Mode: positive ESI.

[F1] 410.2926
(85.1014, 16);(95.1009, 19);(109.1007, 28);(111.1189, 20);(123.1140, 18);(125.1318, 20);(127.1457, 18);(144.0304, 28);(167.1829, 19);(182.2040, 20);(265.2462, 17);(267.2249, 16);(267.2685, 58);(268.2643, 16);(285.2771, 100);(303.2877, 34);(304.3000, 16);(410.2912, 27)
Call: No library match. No formula scored well. By mass alone: 125.1318 C9H17+, 85.1014 C6H13+. tR 7.2 min.

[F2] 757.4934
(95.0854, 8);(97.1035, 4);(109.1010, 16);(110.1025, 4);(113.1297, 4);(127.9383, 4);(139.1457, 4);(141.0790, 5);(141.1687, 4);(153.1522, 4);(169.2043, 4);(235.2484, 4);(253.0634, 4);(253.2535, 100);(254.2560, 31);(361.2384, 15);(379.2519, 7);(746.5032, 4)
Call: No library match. No formula scored well. By mass alone: 109.1010 C8H13+, 95.0854 C7H11+. tR 7.2 min.

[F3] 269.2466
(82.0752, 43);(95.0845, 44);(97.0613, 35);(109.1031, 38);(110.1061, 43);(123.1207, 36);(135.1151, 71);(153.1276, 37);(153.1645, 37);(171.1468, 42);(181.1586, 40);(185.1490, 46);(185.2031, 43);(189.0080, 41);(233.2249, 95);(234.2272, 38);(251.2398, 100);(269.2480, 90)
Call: Best ion formula, uncertain: C17H33O2+. Much of the strong signal is not assigned to this ion. tR 7.7 min.

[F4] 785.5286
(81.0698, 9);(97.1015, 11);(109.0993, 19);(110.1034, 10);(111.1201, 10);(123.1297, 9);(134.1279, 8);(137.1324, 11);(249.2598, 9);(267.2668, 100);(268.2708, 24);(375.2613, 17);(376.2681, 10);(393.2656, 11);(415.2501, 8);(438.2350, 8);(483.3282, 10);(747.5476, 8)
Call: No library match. No formula scored well. By mass alone: 137.1324 C10H17+, 134.1279 C5H16N3O+, 97.1015 C7H13+, 81.0698 C6H9+. tR 7.8 min.

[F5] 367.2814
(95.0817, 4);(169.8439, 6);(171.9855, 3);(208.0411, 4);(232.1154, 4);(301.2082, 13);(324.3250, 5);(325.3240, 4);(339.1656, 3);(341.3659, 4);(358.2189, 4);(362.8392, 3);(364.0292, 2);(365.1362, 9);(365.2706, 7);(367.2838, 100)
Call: The ion is C20H40NaO4+. This ion alone may not settle the call. tR 7.8 min.

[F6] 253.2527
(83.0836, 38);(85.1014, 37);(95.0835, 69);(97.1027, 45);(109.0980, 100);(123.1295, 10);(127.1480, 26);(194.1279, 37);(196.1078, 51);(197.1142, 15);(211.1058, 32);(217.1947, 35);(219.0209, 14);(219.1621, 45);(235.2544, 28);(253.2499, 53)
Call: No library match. No formula scored well. By mass alone: 127.1480 C9H19+, 85.1014 C6H13+. tR 7.2 min.

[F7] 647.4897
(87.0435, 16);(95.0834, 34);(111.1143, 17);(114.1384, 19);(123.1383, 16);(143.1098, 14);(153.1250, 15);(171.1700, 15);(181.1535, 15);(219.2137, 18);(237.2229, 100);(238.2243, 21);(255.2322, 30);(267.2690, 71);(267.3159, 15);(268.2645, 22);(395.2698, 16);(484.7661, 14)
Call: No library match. No formula scored well. By mass alone: 87.0435 C4H7O2+. tR 7.4 min.

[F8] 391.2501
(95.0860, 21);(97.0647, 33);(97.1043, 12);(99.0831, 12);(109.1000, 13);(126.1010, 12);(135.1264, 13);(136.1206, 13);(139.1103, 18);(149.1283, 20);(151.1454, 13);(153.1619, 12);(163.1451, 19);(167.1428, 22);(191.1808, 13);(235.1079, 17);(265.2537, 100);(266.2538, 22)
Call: Best ion formula, uncertain: C20H39O5S+. Much of the strong signal is not assigned to this ion. tR 7.1 min.

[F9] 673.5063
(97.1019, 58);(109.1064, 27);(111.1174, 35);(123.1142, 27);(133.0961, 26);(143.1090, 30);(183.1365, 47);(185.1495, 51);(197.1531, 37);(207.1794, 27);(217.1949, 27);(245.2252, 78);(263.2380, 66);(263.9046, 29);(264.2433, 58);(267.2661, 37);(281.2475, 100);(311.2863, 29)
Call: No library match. No formula scored well. By mass alone: 133.0961 C5H13N2O2+, 111.1174 C8H15+, 97.1019 C7H13+. tR 7.7 min.

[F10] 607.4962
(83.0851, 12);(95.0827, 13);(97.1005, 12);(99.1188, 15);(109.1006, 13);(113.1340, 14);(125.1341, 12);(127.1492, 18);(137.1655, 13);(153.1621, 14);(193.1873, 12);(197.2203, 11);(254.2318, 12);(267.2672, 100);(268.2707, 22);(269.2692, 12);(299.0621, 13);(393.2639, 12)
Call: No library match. No formula scored well. By mass alone: 127.1492 C9H19+, 97.1005 C7H13+, 83.0851 C6H11+. tR 7.5 min.

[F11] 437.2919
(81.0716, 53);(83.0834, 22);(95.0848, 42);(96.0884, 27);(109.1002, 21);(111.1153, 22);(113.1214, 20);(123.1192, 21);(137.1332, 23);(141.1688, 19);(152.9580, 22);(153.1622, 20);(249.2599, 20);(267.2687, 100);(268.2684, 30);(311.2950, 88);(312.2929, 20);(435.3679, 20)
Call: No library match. No formula scored well. By mass alone: 137.1332 C10H17+, 111.1153 C8H15+. tR 7.7 min.

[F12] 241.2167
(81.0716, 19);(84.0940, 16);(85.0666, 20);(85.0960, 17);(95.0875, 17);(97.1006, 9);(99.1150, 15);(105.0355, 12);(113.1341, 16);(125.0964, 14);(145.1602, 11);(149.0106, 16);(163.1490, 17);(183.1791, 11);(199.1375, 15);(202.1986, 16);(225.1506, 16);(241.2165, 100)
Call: The ion is C15H29O2+. This scan alone may not settle the call. Much of the strong signal is not assigned to this ion. tR 7.1 min.

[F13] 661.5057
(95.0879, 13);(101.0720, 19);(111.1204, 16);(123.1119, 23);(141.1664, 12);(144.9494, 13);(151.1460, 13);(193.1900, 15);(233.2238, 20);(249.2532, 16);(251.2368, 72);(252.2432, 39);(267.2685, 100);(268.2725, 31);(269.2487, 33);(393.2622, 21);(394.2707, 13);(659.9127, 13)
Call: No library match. No formula scored well. By mass alone: 101.0720 C4H9N2O+. tR 7.7 min.

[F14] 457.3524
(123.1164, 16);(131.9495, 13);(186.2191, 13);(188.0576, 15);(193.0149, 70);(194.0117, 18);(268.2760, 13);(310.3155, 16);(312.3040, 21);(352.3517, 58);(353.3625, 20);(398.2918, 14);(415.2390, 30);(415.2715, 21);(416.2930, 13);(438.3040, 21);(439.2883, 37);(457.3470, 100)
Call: The ion is C24H50NaO6+. This ion alone may not settle the call. tR 7.7 min.

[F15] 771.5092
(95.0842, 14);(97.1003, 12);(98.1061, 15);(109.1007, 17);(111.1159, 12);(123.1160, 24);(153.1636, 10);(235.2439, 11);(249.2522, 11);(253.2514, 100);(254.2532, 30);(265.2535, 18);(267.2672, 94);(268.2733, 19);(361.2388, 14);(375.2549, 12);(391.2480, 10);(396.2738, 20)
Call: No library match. No formula scored well. By mass alone: 153.1636 C11H21+, 111.1159 C8H15+, 97.1003 C7H13+. tR 7.2 min.

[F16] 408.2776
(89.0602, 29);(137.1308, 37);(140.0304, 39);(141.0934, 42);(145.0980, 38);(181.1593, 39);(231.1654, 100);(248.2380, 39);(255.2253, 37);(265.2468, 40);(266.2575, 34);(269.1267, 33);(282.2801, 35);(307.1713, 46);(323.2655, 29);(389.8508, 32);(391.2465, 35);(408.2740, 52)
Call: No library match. No formula scored well. By mass alone: 89.0602 C4H9O2+. Possible markers: 89.0602 (polyethylene glycol unit). tR 7.1 min.

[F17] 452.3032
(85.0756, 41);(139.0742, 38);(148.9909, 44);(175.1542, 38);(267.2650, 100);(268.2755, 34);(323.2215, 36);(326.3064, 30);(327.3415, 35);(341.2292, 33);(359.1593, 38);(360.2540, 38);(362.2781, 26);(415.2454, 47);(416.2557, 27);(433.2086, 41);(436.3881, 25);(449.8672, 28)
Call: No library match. No formula scored well. By mass alone: 85.0756 C4H9N2+. tR 7.2 min.

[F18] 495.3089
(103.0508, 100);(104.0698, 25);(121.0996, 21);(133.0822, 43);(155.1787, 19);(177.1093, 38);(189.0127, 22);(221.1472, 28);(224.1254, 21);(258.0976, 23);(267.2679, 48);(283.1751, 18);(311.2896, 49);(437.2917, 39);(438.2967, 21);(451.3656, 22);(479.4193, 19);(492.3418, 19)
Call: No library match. No formula scored well. By mass alone: 155.1787 C11H23+, 104.0698 C4H10NO2+. tR 7.5 min.

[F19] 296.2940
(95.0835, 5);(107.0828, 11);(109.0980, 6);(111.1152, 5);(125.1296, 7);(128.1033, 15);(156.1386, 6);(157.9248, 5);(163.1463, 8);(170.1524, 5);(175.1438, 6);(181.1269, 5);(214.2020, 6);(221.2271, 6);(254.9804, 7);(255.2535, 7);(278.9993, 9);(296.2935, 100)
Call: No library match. No formula scored well. tR 7.7 min.

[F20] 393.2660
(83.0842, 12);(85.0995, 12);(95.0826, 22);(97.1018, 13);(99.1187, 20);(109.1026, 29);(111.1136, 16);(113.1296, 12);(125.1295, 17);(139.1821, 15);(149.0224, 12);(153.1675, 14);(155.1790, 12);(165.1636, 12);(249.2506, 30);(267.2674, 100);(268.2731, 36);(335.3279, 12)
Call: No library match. No formula scored well. By mass alone: 165.1636 C12H21+, 155.1790 C11H23+, 97.1018 C7H13+, 83.0842 C6H11+. tR 7.3 min.

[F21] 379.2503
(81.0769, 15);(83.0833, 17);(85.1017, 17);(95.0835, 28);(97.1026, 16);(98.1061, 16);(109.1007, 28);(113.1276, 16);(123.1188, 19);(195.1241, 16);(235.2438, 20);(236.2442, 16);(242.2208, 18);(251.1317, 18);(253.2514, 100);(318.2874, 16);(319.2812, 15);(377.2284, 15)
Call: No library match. Candidate ion formulas, none certain: C19H39O5S+ 0.10. By mass alone: 85.1017 C6H13+. tR 7.2 min.

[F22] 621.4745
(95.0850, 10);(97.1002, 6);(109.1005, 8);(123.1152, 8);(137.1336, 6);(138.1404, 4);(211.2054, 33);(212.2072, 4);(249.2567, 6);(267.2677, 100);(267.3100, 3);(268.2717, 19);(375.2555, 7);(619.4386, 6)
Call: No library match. Candidate ion formulas, none certain: C37H65O7+ 0.44. By mass alone: 137.1336 C10H17+, 97.1002 C7H13+. tR 7.2 min.

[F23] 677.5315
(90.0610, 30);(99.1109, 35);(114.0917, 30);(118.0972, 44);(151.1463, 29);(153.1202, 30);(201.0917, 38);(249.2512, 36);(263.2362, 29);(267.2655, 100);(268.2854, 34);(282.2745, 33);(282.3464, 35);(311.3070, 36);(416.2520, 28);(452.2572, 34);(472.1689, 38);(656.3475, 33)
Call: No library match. No formula scored well. By mass alone: 118.0972 C4H12N3O+. tR 7.5 min.

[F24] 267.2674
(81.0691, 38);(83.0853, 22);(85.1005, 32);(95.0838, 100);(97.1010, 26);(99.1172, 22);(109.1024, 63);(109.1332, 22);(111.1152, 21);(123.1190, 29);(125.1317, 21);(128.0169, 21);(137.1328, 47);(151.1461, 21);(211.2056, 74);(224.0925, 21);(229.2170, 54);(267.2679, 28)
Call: The ion is C18H35O+. Much of the strong signal is not assigned to this ion. tR 7.3 min.

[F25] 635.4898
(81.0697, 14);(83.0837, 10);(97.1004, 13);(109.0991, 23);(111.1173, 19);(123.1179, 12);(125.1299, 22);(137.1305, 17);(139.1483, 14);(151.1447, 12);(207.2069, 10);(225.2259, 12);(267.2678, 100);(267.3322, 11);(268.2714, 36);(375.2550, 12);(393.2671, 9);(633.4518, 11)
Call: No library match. No formula scored well. By mass alone: 139.1483 C10H19+, 123.1179 C9H15+, 111.1173 C8H15+, 97.1004 C7H13+, 81.0697 C6H9+. tR 7.5 min.

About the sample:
Organism listed for the study: Homo sapiens
Mass spectrometer: maXis
Study design: Personal beauty products brought in by volunteers were analysed by LC-MS/MS to catalogue ingredients that later appear on skin. The products were sampled before the study (T0) and when volunteers returned to their normal routine (weeks 7-9). Each run is one product from one volunteer.
Method: UPLC-Q-TOF maXis positive mode
Material: personal beauty product
Title: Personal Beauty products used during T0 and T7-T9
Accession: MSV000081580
